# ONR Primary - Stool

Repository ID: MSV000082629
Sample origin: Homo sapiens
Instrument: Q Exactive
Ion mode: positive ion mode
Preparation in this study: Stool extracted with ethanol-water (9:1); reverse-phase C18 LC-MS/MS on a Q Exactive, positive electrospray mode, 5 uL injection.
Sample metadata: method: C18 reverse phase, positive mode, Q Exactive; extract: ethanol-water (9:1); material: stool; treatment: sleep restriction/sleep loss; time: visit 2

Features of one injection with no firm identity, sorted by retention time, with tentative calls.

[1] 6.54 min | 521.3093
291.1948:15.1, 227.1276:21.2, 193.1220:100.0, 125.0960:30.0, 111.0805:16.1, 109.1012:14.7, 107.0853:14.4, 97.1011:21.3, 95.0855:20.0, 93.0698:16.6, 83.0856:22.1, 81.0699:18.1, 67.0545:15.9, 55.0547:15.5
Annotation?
Candidate ion formulas, none certain: C29H45O8+ (100% of fragment height). Assuming C29H45O8+: fragment formulas: 291.1948 C18H27O3+, 227.1276 C12H19O4+, 193.1220 C12H17O2+, 125.0960 C8H13O+, 111.0805 C7H11O+, 109.1012 C8H13+, 107.0853 C8H11+, 97.1011 C7H13+, 95.0855 C7H11+, 93.0698 C7H9+, 83.0856 C6H11+, 81.0699 C6H9+, 67.0545 C5H7+, 55.0547 C4H7+.

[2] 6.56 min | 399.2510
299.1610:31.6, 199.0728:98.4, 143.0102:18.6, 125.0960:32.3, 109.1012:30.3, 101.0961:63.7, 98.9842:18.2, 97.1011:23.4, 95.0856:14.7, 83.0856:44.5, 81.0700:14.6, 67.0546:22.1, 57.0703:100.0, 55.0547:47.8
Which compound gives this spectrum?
Tentatively Tri(butoxyethyl)phosphate, CCCCOCCOP(=O)(OCCOCCCC)OCCOCCCC (C18H39O7P, [M+H]+). (p = 0.67).
Peak formulas, by exact mass: 55.0547 C4H7+ | 57.0703 C4H9+ | 67.0546 C5H7+ | 81.0700 C6H9+ | 83.0856 C6H11+ | 95.0856 C7H11+ | 97.1011 C7H13+ | 98.9842 H4O4P+ | 101.0961 C6H13O+ | 109.1012 C8H13+ | 125.0960 C8H13O+ | 143.0102 C2H8O5P+ | 199.0728 C6H16O5P+ | 299.1610 C12H28O6P+ (C6H12O lost)
Possible structures for C18H39O7P [M+H]+ (probability): Tri(butoxyethyl)phosphate, CCCCOCCOP(=O)(OCCOCCCC)OCCOCCCC, p=67% | tris[2-(2-methylpropoxy)ethyl] phosphate, CC(C)COCCOP(=O)(OCCOCC(C)C)OCCOCC(C)C, p=3% | tris(2-butan-2-yloxyethyl) phosphate, CCC(C)OCCOP(=O)(OCCOC(C)CC)OCCOC(C)CC, p=3% | something else, p=27%

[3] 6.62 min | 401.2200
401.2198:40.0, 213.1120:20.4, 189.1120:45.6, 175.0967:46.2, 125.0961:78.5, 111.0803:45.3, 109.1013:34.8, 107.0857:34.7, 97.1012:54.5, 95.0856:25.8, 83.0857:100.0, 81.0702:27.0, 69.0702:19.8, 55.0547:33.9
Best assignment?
Fragments with one fitting formula: 125.0961 C8H13O+, 111.0803 C7H11O+, 109.1013 C8H13+, 107.0857 C8H11+, 97.1012 C7H13+, 95.0856 C7H11+, 83.0857 C6H11+, 81.0702 C6H9+, 69.0702 C5H9+, 55.0547 C4H7+.

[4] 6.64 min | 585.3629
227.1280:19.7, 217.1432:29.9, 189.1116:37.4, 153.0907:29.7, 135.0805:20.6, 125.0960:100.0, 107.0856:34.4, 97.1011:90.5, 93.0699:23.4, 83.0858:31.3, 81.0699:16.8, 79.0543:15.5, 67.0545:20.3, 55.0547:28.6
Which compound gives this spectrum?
Candidate ion formulas, none certain: C31H53O10+ (100% of fragment height). Assuming C31H53O10+: main product ions: 227.1280 C12H19O4+, 217.1432 C11H21O4+, 189.1116 C9H17O4+, 153.0907 C9H13O2+, 135.0805 C9H11O+, 125.0960 C8H13O+, 107.0856 C8H11+, 97.1011 C7H13+, 93.0699 C7H9+, 83.0858 C6H11+, 81.0699 C6H9+, 79.0543 C6H7+, 67.0545 C5H7+, 55.0547 C4H7+.

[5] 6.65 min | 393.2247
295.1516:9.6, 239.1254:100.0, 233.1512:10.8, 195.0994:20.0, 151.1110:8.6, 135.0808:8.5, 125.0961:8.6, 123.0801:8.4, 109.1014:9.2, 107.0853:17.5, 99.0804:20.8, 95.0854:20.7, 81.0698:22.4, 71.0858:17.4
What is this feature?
Tentative composition C20H34NaO6+. (p = 0.59).
Peak formulas, by exact mass: 71.0858 C5H11+ | 81.0698 C6H9+ | 95.0854 C7H11+ | 99.0804 C6H11O+ | 107.0853 C8H11+ | 109.1014 C8H13+ | 123.0801 C8H11O+ | 125.0961 C8H13O+ | 135.0808 C9H11O+ | 151.1110 C10H15O+ | 195.0994 C9H16NaO3+ (C11H18O3 lost) | 233.1512 C13H22NaO2+ (C7H12O4 lost) | 239.1254 C11H20NaO4+ (C9H14O2 lost) | 295.1516 C14H24NaO5+ (C6H10O lost)

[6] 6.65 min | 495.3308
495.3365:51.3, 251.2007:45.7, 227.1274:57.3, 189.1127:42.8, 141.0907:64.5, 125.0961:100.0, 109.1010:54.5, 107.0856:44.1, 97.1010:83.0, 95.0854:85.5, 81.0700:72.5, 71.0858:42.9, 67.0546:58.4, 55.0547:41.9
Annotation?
Candidate ion formulas, none certain: C28H47O7+ (96% of fragment height). If right, neutral C28H46O7, [M+H]+. Assuming C28H47O7+: fragments: 251.2007 C16H27O2+, 227.1274 C12H19O4+, 189.1127 C9H17O4+, 141.0907 C8H13O2+, 125.0961 C8H13O+, 109.1010 C8H13+, 107.0856 C8H11+, 97.1010 C7H13+, 95.0854 C7H11+, 81.0700 C6H9+, 71.0858 C5H11+, 67.0546 C5H7+, 55.0547 C4H7+. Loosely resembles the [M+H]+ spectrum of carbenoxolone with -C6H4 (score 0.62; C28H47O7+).

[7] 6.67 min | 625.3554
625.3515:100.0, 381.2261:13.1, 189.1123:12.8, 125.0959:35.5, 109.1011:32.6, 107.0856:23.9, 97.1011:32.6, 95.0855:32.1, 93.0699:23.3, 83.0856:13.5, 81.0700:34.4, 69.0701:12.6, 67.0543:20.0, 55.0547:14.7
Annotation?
Fragments with one fitting formula: 125.0959 C8H13O+, 109.1011 C8H13+, 107.0856 C8H11+, 97.1011 C7H13+, 95.0855 C7H11+, 93.0699 C7H9+, 83.0856 C6H11+, 81.0700 C6H9+, 69.0701 C5H9+, 67.0543 C5H7+, 55.0547 C4H7+. Candidate ion formulas, none certain: C33H53O11+ (96% of fragment height).

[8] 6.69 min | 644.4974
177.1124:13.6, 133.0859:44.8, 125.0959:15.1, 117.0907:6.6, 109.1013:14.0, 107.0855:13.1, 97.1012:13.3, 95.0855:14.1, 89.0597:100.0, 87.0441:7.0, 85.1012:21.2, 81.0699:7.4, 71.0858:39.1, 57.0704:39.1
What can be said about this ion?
Fragments with one fitting formula: 133.0859 C6H13O3+, 125.0959 C8H13O+, 117.0907 C6H13O2+, 109.1013 C8H13+, 107.0855 C8H11+, 97.1012 C7H13+, 95.0855 C7H11+, 89.0597 C4H9O2+, 87.0441 C4H7O2+, 85.1012 C6H13+, 81.0699 C6H9+, 71.0858 C5H11+, 57.0704 C4H9+. Often a marker: 133.0859 (polyethylene glycol unit), 89.0597 (polyethylene glycol unit); isomers are possible.

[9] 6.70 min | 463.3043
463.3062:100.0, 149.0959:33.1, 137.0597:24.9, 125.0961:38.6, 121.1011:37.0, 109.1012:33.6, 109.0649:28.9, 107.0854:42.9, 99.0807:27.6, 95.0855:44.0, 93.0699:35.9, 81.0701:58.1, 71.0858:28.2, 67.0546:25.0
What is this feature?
Tentative composition C27H43O6+. A better scan would help confirm this. (p = 0.84).
Peak formulas, by exact mass: 67.0546 C5H7+ | 71.0858 C5H11+ | 81.0701 C6H9+ | 93.0699 C7H9+ | 95.0855 C7H11+ | 99.0807 C6H11O+ | 107.0854 C8H11+ | 109.0649 C7H9O+ | 109.1012 C8H13+ | 125.0961 C8H13O+ | 137.0597 C8H9O2+ | 149.0959 C10H13O+ | 463.3062 C27H43O6+ precursor

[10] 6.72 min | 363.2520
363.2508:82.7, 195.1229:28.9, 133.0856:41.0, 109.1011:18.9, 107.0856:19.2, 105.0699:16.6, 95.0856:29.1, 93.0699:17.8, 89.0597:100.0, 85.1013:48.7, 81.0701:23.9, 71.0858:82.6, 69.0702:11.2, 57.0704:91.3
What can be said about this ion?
Tentative composition C20H36NaO4+. (p = 0.62).
Peak formulas, by exact mass: 57.0704 C4H9+ | 69.0702 C5H9+ | 71.0858 C5H11+ | 81.0701 C6H9+ | 85.1013 C6H13+ | 93.0699 C7H9+ | 95.0856 C7H11+ | 105.0699 C8H9+ | 107.0856 C8H11+ | 109.1011 C8H13+ | 363.2508 C20H36NaO4+ precursor

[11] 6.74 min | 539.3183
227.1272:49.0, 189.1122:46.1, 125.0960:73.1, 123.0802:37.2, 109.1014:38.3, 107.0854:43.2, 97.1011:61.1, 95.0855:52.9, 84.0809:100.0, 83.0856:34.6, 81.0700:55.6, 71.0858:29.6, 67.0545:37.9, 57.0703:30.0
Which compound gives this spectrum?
Fragments with one fitting formula: 125.0960 C8H13O+, 123.0802 C8H11O+, 109.1014 C8H13+, 107.0854 C8H11+, 97.1011 C7H13+, 95.0855 C7H11+, 84.0809 C5H10N+, 83.0856 C6H11+, 81.0700 C6H9+, 71.0858 C5H11+, 67.0545 C5H7+, 57.0703 C4H9+. Often a marker: 84.0809 (lysine or pipecolate immonium); isomers are possible.

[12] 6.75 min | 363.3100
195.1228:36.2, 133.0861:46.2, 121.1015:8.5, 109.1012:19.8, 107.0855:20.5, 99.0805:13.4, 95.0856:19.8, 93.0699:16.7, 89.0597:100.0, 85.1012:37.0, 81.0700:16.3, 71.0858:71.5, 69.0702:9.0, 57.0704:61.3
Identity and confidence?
[M+H]+ of C20H42O5; a weak lead is 3,6,9,12-Tetraoxatetracosan-1-ol, CCCCCCCCCCCCOCCOCCOCCOCCO or something close to it. (p = 0.63).
Peak formulas, by exact mass: 57.0704 C4H9+ | 69.0702 C5H9+ | 71.0858 C5H11+ | 81.0700 C6H9+ | 85.1012 C6H13+ | 93.0699 C7H9+ | 95.0856 C7H11+ | 99.0805 C6H11O+ | 107.0855 C8H11+ | 109.1012 C8H13+ | 195.1228 C8H19O5+ (C12H24 lost)
Possible structures for C20H42O5 [M+H]+ (probability): 3,6,9,12-Tetraoxatetracosan-1-ol, CCCCCCCCCCCCOCCOCCOCCOCCO, p=63% | 2-[2-[2-[2-(3-methylundecoxy)ethoxy]ethoxy]ethoxy]ethanol, CCCCCCCCC(C)CCOCCOCCOCCOCCO, p=4% | 2-[2-[2-[2-(5-methylundecoxy)ethoxy]ethoxy]ethoxy]ethanol, CCCCCCC(C)CCCCOCCOCCOCCOCCO, p=3% | something else, p=30%

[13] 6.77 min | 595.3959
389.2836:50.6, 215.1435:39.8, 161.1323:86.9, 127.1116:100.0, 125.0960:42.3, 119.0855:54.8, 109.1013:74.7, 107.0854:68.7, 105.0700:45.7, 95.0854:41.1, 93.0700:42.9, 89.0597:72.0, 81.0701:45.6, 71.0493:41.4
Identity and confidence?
Tentative composition C37H55O6+. A better scan would help confirm this. (p = 0.73).
Peak formulas, by exact mass: 71.0493 C4H7O+ | 81.0701 C6H9+ | 93.0700 C7H9+ | 95.0854 C7H11+ | 105.0700 C8H9+ | 107.0854 C8H11+ | 109.1013 C8H13+ | 119.0855 C9H11+ | 125.0960 C8H13O+ | 127.1116 C8H15O+ | 161.1323 C12H17+ | 215.1435 C15H19O+ | 389.2836 C28H37O+

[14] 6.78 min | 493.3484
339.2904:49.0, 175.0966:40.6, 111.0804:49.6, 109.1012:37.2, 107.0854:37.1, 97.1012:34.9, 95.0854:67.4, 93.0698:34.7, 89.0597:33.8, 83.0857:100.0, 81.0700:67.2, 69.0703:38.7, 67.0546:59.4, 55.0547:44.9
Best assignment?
Fragments with one fitting formula: 111.0804 C7H11O+, 109.1012 C8H13+, 107.0854 C8H11+, 97.1012 C7H13+, 95.0854 C7H11+, 93.0698 C7H9+, 89.0597 C4H9O2+, 83.0857 C6H11+, 81.0700 C6H9+, 69.0703 C5H9+, 67.0546 C5H7+, 55.0547 C4H7+. Often a marker: 89.0597 (polyethylene glycol unit); isomers are possible. Candidate ion formulas, none certain: C24H49N2O8+ (96% of fragment height).

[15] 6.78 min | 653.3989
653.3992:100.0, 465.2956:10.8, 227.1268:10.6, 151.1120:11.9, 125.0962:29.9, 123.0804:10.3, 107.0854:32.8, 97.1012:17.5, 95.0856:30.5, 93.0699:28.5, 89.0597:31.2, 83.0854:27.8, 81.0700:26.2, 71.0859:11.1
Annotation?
Fragments with one fitting formula: 151.1120 C10H15O+, 125.0962 C8H13O+, 123.0804 C8H11O+, 107.0854 C8H11+, 97.1012 C7H13+, 95.0856 C7H11+, 93.0699 C7H9+, 89.0597 C4H9O2+, 83.0854 C6H11+, 81.0700 C6H9+, 71.0859 C5H11+. Often a marker: 89.0597 (polyethylene glycol unit); isomers are possible. Candidate ion formulas, none certain: C34H57N2O10+ (96% of fragment height).

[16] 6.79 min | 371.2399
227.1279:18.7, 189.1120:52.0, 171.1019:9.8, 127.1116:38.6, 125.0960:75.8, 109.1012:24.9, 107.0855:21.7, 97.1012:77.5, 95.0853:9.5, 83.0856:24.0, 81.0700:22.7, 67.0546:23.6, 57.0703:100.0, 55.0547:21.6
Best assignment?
Fragments with one fitting formula: 171.1019 C9H15O3+, 127.1116 C8H15O+, 125.0960 C8H13O+, 109.1012 C8H13+, 107.0855 C8H11+, 97.1012 C7H13+, 95.0853 C7H11+, 83.0856 C6H11+, 81.0700 C6H9+, 67.0546 C5H7+, 57.0703 C4H9+, 55.0547 C4H7+.

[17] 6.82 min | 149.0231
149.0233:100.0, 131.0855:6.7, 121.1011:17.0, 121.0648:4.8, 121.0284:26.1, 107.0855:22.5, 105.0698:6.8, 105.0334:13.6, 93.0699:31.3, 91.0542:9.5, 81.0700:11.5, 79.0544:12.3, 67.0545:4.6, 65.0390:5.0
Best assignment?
The ion is C8H5O3+. A better scan would help confirm this.

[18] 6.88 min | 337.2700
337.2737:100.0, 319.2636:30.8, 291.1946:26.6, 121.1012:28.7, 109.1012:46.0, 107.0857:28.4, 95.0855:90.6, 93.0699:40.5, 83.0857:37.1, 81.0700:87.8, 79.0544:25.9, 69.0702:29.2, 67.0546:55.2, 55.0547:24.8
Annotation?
Fragments with one fitting formula: 109.1012 C8H13+, 107.0857 C8H11+, 95.0855 C7H11+, 93.0699 C7H9+, 83.0857 C6H11+, 81.0700 C6H9+, 79.0544 C6H7+, 69.0702 C5H9+, 67.0546 C5H7+, 55.0547 C4H7+.

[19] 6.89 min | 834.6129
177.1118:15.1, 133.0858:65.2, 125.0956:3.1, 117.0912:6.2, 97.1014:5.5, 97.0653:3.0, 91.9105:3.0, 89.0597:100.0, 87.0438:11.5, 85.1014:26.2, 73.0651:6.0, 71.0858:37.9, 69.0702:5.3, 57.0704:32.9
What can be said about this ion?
Ion C41H88NO15+, likely [M+NH4]+ of C41H84O15; structure open. (p = 0.82).
Peak formulas, by exact mass: 57.0704 C4H9+ | 69.0702 C5H9+ | 71.0858 C5H11+ | 73.0651 C4H9O+ | 85.1014 C6H13+ | 87.0438 C4H7O2+ | 89.0597 C4H9O2+ | 97.1014 C7H13+ | 117.0912 C6H13O2+ | 133.0858 C6H13O3+ | 177.1118 C8H17O4+
Possible structures for C41H84O15 [M+NH4]+ (probability): CCCCCCCCCCCCCOCCOCCOCCOCCOCCOCCOCCOCCOCCOCCOCCOCCOCCOCCO, p=28% | CC(C)CCCCCCCCCCOCCOCCOCCOCCOCCOCCOCCOCCOCCOCCOCCOCCOCCOCCO, p=6% | something else, p=66%

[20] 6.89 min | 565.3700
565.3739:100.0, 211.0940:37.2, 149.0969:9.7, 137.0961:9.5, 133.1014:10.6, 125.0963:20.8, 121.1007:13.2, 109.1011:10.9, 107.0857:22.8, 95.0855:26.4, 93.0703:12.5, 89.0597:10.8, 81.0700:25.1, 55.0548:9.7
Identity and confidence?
Fragments with one fitting formula: 137.0961 C9H13O+, 133.1014 C10H13+, 125.0963 C8H13O+, 109.1011 C8H13+, 107.0857 C8H11+, 95.0855 C7H11+, 93.0703 C7H9+, 89.0597 C4H9O2+, 81.0700 C6H9+. Often a marker: 89.0597 (polyethylene glycol unit); isomers are possible. Candidate ion formulas, none certain: C30H54NaO8+ (87% of fragment height).

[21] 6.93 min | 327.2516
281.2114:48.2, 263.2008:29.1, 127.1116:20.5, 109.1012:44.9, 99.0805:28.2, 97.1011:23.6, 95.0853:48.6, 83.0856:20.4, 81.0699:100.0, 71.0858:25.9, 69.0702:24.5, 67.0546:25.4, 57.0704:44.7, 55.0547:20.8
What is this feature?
Ion C19H35O4+, likely [M+H]+ of C19H34O4; structure open. (p = 0.87).
Peak formulas, by exact mass: 55.0547 C4H7+ | 57.0704 C4H9+ | 67.0546 C5H7+ | 69.0702 C5H9+ | 71.0858 C5H11+ | 81.0699 C6H9+ | 83.0856 C6H11+ | 95.0853 C7H11+ | 97.1011 C7H13+ | 99.0805 C6H11O+ | 109.1012 C8H13+ | 127.1116 C8H15O+ | 263.2008 C17H27O2+ (C2H8O2 lost) | 281.2114 C17H29O3+ (C2H6O lost)

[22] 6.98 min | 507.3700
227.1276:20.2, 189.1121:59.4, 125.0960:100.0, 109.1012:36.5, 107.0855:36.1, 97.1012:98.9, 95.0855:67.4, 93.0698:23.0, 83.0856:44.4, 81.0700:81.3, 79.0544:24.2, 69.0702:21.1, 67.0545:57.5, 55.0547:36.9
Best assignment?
Tentative composition C30H51O6+.
Peak formulas, by exact mass: 55.0547 C4H7+ | 67.0545 C5H7+ | 69.0702 C5H9+ | 79.0544 C6H7+ | 81.0700 C6H9+ | 83.0856 C6H11+ | 93.0698 C7H9+ | 95.0855 C7H11+ | 97.1012 C7H13+ | 107.0855 C8H11+ | 109.1012 C8H13+ | 125.0960 C8H13O+ | 189.1121 C9H17O4+ | 227.1276 C12H19O4+

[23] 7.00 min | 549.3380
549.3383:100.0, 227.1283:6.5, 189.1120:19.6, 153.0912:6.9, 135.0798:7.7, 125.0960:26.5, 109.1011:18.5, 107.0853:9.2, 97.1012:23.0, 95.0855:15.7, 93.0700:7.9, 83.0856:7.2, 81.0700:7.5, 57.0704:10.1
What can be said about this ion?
Fragments with one fitting formula: 153.0912 C9H13O2+, 125.0960 C8H13O+, 109.1011 C8H13+, 107.0853 C8H11+, 97.1012 C7H13+, 95.0855 C7H11+, 93.0700 C7H9+, 83.0856 C6H11+, 81.0700 C6H9+, 57.0704 C4H9+. Candidate ion formulas, none certain: C26H49N2O10+ (100% of fragment height).

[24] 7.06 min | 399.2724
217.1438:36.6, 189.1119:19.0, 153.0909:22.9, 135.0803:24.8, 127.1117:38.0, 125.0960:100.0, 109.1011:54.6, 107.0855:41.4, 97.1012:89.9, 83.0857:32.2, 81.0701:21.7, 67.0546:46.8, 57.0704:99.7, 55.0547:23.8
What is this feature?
Candidate ion formulas, none certain: C22H39O6+ (100% of fragment height). If right, neutral C22H38O6, [M+H]+. Assuming C22H39O6+: peaks explained: 217.1438 C11H21O4+, 189.1119 C9H17O4+, 153.0909 C9H13O2+, 135.0803 C9H11O+, 127.1117 C8H15O+, 125.0960 C8H13O+, 109.1011 C8H13+, 107.0855 C8H11+, 97.1012 C7H13+, 83.0857 C6H11+, 81.0701 C6H9+, 67.0546 C5H7+, 57.0704 C4H9+, 55.0547 C4H7+. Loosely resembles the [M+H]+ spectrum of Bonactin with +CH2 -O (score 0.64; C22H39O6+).

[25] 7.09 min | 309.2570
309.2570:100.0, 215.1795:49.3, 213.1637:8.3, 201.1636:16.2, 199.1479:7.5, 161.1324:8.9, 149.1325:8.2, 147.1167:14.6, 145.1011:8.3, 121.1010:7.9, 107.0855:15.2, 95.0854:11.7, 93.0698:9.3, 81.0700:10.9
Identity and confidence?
Tentative composition C23H33+. (p = 0.78).
Peak formulas, by exact mass: 81.0700 C6H9+ | 93.0698 C7H9+ | 95.0854 C7H11+ | 107.0855 C8H11+ | 145.1011 C11H13+ (C12H20 lost) | 147.1167 C11H15+ (C12H18 lost) | 149.1325 C11H17+ (C12H16 lost) | 161.1324 C12H17+ (C11H16 lost) | 199.1479 C15H19+ (C8H14 lost) | 201.1636 C15H21+ (C8H12 lost) | 213.1637 C16H21+ (C7H12 lost) | 215.1795 C16H23+ (C7H10 lost) | 309.2570 C23H33+ precursor

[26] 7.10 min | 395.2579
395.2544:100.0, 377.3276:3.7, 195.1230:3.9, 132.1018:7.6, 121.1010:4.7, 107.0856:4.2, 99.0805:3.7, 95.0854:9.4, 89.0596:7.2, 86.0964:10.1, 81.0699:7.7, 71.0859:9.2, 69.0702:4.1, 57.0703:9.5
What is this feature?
Fragments with one fitting formula: 132.1018 C6H14NO2+, 107.0856 C8H11+, 99.0805 C6H11O+, 95.0854 C7H11+, 89.0596 C4H9O2+, 86.0964 C5H12N+, 81.0699 C6H9+, 71.0859 C5H11+, 69.0702 C5H9+, 57.0703 C4H9+. Often a marker: 89.0596 (polyethylene glycol unit), 86.0964 (leucine or isoleucine immonium); isomers are possible.

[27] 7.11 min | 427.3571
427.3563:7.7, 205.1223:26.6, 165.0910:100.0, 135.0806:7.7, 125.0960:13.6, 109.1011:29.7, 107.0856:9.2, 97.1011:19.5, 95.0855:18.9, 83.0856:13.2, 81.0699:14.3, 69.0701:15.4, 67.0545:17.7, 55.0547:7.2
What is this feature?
[M+H]+ of C29H46O2; a weak lead is CC(C)=CCCC(C)=CCCC(C)CCCC1(C)CCc2c(C)c(O)c(C)c(C)c2O1 or something close to it. (p = 0.50).
Peak formulas, by exact mass: 55.0547 C4H7+ | 67.0545 C5H7+ | 69.0701 C5H9+ | 81.0699 C6H9+ | 83.0856 C6H11+ | 95.0855 C7H11+ | 97.1011 C7H13+ | 107.0856 C8H11+ | 109.1011 C8H13+ | 125.0960 C8H13O+ | 135.0806 C9H11O+ | 165.0910 C10H13O2+ | 205.1223 C13H17O2+ | 427.3563 C29H47O2+ precursor
Possible structures for C29H46O2 [M+H]+ (probability): CC(C)=CCCC(C)=CCCC(C)CCCC1(C)CCc2c(C)c(O)c(C)c(C)c2O1, p=33% | something else, p=67%

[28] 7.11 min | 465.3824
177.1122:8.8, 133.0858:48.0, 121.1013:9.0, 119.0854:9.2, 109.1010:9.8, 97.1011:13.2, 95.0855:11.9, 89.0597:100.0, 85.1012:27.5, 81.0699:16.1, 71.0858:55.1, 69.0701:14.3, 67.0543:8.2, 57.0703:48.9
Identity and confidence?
Fragments with one fitting formula: 133.0858 C6H13O3+, 119.0854 C9H11+, 109.1010 C8H13+, 97.1011 C7H13+, 95.0855 C7H11+, 89.0597 C4H9O2+, 85.1012 C6H13+, 81.0699 C6H9+, 71.0858 C5H11+, 69.0701 C5H9+, 67.0543 C5H7+, 57.0703 C4H9+. Often a marker: 133.0858 (polyethylene glycol unit), 89.0597 (polyethylene glycol unit); isomers are possible.

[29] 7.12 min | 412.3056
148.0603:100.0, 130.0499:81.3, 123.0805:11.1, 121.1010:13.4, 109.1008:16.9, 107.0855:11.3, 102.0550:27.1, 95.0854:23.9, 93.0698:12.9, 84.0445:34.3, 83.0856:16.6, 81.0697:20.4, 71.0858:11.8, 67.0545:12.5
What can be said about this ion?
A weak lead: FA 18:1 amide of glutamic acid, C23H41NO5, [M+H]+. (p = 0.52).
Peak formulas, by exact mass: 67.0545 C5H7+ | 71.0858 C5H11+ | 81.0697 C6H9+ | 83.0856 C6H11+ | 84.0445 C4H6NO+ | 93.0698 C7H9+ | 95.0854 C7H11+ | 102.0550 C4H8NO2+ | 107.0855 C8H11+ | 109.1008 C8H13+ | 123.0805 C8H11O+ | 130.0499 C5H8NO3+ | 148.0603 C5H10NO4+
